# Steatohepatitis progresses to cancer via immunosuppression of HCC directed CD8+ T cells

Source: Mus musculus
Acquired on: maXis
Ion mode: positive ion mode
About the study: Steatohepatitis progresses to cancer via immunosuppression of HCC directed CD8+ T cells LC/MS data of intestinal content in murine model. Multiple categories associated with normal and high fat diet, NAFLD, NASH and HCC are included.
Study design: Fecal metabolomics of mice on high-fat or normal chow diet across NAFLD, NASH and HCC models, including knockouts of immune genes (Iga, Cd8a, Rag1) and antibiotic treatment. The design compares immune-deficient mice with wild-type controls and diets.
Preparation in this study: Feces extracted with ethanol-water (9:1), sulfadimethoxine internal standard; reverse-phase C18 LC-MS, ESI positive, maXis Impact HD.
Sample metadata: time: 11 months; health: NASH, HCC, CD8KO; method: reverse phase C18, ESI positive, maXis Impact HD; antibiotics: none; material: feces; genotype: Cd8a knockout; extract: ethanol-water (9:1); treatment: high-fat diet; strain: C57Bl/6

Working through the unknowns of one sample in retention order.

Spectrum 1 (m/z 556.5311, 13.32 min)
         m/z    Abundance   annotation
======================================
     252.273        0.224   C17H34N+
     264.271        1.000   C18H34N+
     265.274        0.191
     282.280        0.175  C18H36NO+
     283.281        0.111
     300.296        0.130
     318.296        0.119
     518.490        0.133
     520.513        0.117 C34H66NO2+ (loss of 2 H2O)
     536.506        0.875
     537.507        0.143
     538.518        0.417 C34H68NO3+ (loss of H2O)
     539.525        0.164
     556.531        0.792 C34H70NO4+ (precursor)
Call: A weak lead: Cer 34:0;O3, C34H69NO4, [M+H]+.

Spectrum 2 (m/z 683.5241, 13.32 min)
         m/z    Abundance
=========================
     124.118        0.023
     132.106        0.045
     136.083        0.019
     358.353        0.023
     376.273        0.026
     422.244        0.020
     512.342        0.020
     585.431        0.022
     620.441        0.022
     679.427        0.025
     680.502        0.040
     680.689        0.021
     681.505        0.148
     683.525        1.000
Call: Ion formula probably C43H71O6+. This scan alone may not settle the call.

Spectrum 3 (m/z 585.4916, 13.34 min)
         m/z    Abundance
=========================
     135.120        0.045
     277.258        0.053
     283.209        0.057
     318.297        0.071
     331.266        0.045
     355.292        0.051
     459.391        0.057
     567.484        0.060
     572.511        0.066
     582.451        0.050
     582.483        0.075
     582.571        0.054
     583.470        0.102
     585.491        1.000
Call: Ion formula probably C38H65O4+. This scan alone may not settle the call.

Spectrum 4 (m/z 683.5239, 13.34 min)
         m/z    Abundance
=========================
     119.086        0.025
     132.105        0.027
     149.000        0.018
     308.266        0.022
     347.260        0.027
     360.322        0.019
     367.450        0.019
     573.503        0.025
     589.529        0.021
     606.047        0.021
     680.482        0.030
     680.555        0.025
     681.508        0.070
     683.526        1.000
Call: Ion formula probably C43H71O6+. This scan alone may not settle the call.

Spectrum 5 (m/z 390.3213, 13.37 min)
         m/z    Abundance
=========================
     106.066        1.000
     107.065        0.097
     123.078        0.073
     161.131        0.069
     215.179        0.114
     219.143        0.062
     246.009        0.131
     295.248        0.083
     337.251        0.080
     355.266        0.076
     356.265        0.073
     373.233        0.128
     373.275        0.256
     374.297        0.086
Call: Ranked ion formulas (unconfirmed): C28H40N+ (score 0.15, explains 37%). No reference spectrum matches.

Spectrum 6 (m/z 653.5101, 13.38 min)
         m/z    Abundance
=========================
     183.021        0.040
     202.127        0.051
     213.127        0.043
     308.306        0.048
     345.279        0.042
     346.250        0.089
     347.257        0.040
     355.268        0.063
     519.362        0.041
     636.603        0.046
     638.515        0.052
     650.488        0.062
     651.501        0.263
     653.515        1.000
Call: No formula scored well. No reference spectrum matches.

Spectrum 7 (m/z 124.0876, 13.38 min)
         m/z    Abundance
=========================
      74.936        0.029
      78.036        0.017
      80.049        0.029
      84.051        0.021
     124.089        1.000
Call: Ion C6H10N3+, likely [M+H]+ of C6H9N3; structure open.

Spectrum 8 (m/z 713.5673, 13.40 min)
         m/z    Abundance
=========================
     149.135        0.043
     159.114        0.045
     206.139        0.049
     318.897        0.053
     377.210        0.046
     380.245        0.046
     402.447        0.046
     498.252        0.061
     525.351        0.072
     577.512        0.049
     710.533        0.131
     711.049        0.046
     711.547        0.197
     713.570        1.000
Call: Small ions: 149.135 C11H17+. No formula scored well. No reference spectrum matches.

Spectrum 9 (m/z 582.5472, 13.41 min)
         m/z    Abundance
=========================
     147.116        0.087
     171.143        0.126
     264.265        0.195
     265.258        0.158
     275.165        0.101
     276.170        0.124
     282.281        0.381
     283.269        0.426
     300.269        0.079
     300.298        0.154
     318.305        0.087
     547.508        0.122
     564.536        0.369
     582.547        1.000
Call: Ion formula probably C36H72NO4+.

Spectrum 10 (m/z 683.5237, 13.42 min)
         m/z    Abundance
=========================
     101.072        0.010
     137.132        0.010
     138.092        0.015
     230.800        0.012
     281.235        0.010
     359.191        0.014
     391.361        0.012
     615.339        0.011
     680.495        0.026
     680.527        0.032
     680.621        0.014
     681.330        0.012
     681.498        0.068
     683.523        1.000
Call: Ion formula probably C43H71O6+. This scan alone may not settle the call.

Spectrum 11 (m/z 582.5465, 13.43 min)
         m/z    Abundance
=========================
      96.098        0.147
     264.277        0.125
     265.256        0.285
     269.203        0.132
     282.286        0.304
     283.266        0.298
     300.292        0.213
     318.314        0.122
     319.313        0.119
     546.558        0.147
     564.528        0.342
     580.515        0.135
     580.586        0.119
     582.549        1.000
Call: Ion formula probably C36H72NO4+.

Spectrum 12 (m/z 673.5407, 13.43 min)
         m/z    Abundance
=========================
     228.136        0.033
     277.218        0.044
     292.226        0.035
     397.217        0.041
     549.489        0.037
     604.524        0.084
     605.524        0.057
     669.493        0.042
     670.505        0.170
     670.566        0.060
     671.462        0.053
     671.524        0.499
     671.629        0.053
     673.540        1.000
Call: Ion formula probably C42H73O6+. This scan alone may not settle the call.

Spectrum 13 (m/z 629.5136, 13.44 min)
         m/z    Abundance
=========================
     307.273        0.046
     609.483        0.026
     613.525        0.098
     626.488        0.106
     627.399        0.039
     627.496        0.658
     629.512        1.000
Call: Ion formula probably C38H70NaO5+.

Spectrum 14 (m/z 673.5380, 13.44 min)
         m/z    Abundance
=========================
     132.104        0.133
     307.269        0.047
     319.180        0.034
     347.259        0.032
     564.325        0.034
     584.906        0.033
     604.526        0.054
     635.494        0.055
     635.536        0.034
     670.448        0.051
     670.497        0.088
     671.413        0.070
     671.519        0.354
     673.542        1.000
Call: Ion formula probably C42H73O6+. This scan alone may not settle the call.

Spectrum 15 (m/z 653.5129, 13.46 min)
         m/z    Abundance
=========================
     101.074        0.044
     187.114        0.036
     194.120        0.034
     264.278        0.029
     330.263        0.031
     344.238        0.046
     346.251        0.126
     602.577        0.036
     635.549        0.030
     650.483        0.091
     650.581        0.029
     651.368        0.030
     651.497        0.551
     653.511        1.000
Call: Ion formula probably C40H70NaO5+. Another ion of the same compound would help confirm this.

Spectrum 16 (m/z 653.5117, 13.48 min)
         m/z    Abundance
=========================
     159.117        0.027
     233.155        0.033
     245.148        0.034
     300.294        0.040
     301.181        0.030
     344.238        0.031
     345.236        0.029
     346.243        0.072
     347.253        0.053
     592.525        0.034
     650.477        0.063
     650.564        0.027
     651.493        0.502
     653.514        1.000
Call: Ion formula probably C40H70NaO5+. Another ion of the same compound would help confirm this.

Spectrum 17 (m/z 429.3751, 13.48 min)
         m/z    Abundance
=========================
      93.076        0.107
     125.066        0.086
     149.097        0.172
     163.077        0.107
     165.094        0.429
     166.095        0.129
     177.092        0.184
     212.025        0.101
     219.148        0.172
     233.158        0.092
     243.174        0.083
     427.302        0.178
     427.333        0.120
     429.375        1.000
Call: Ion formula probably C29H49O2+.

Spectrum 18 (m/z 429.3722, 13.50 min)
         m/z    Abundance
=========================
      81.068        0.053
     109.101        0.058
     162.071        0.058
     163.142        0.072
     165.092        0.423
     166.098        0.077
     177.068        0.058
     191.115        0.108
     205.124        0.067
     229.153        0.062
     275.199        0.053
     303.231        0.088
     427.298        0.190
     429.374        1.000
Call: Ion formula probably C29H49O2+.

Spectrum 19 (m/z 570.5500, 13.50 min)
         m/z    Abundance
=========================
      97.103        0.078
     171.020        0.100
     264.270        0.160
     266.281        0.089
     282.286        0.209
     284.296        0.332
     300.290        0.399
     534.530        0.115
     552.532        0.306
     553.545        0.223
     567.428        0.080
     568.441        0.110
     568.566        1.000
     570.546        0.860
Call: The ion is C35H72NO4+. This scan alone may not settle the call.

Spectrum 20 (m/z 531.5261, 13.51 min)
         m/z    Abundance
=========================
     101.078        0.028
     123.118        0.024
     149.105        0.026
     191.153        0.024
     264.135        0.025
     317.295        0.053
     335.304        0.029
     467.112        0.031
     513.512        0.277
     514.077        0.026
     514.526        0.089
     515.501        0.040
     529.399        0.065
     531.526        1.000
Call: Ranked ion formulas (unconfirmed): C35H67N2O+ (score 0.72, explains 44%). If right, neutral C35H66N2O, [M+H]+. Under C35H67N2O+: peaks explained: 515.501 C34H63N2O+, 513.512 C35H65N2+, 317.295 C21H37N2+, 123.118 C9H15+. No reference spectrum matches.

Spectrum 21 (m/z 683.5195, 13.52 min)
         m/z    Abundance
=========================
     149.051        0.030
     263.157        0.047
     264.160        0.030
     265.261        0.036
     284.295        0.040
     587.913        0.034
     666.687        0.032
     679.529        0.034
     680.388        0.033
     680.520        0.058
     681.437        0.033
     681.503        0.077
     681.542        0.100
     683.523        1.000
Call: Ion formula probably C43H71O6+. This scan alone may not settle the call.

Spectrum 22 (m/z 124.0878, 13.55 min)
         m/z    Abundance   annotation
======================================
      83.059        0.019 C4H7N2+ (loss of C2H3N)
     106.077        0.007
     124.088        1.000 C6H10N3+ (precursor)
Call: The ion is C6H10N3+. This scan alone may not settle the call.

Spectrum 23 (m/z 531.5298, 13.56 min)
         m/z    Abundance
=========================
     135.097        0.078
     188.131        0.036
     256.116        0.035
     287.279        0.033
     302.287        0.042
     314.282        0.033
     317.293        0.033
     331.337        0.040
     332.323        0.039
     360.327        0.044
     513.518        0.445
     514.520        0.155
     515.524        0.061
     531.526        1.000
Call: Mass differences fit H2O to 513.518. Ranked ion formulas (unconfirmed): C35H67N2O+ (score 0.23, explains 65%). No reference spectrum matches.

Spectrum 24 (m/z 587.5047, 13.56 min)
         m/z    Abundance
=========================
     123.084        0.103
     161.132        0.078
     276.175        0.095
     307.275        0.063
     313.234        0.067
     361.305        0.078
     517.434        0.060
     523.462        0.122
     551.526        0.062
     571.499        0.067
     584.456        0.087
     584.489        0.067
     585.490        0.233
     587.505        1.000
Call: Ion formula probably C38H67O4+.

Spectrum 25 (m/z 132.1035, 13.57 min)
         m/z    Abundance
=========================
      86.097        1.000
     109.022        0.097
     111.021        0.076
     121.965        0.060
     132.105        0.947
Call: Mass differences fit CH2O2 to 86.097. Small ions: 86.097 C5H12N+. Ranked ion formulas (unconfirmed): C6H14NO2+ (score 0.12, explains 49%). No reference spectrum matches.

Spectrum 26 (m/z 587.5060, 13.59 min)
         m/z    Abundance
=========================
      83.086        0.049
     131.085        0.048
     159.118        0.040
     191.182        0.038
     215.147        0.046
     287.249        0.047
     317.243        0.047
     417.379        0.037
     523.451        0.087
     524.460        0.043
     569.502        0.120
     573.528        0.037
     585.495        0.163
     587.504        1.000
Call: Ion formula probably C38H67O4+.

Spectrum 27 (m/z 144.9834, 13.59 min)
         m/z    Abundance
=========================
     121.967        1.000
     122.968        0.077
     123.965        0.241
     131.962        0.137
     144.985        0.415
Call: Ion formula probably C5H2N2NaS+. This scan alone may not settle the call. Much of the strong signal is not assigned to this ion.

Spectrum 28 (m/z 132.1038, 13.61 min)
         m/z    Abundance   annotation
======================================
      86.096        1.000 C5H12N+ (loss of CH2O2)
     110.020        0.088
     111.020        0.041
     132.103        0.838 C6H14NO2+ (precursor)
Call: Ion formula probably C6H14NO2+.
Candidates for C6H13NO2 [M+H]+, with the chance of each: Isoleucine, CCC(C)C(N)C(=O)O 0.24; something else 0.76

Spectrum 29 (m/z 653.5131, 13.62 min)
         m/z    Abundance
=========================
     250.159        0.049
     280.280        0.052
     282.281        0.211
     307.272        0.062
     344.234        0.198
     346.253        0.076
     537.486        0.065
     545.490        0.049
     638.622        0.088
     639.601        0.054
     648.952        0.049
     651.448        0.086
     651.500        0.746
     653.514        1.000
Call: Ion formula probably C40H70NaO5+. Another ion of the same compound would help confirm this.
